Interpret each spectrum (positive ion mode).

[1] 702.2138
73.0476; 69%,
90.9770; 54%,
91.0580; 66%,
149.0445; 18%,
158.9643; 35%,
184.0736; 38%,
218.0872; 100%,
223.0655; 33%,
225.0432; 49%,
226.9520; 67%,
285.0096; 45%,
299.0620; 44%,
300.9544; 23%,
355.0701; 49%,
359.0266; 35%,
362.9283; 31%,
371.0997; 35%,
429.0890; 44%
Likely siloxane background ion. Confidence 0.95. The spectrum may be mixed. RT = 10.5 min Collision energy 40.

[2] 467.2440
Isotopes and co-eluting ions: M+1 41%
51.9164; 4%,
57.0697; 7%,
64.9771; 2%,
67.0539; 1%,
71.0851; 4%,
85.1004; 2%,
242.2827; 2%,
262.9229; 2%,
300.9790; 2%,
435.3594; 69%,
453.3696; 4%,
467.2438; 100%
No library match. No confident formula. By mass alone: 71.0851 C5H11+, 57.0697 C4H9+. RT = 10.6 min Collision energy 40.

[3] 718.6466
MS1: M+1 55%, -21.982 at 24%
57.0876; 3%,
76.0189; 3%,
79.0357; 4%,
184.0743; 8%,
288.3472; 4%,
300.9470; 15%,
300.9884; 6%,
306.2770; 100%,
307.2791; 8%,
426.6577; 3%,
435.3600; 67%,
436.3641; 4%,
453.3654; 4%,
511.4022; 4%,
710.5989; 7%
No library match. Formula candidates: C44H84N3O4+, score 0.36. RT = 10.6 min Collision energy 40.

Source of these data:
Sample origin: Triticum aestivum
Mass spectrometer: Thermo Q Exactive HF-X Orbitrap
Run details: material: grain; method: positive polarity, C18; extract: 80% methanol; strain: Zhengmai 7698; sample source: wheat grains; cultivar: ZM7698
Study: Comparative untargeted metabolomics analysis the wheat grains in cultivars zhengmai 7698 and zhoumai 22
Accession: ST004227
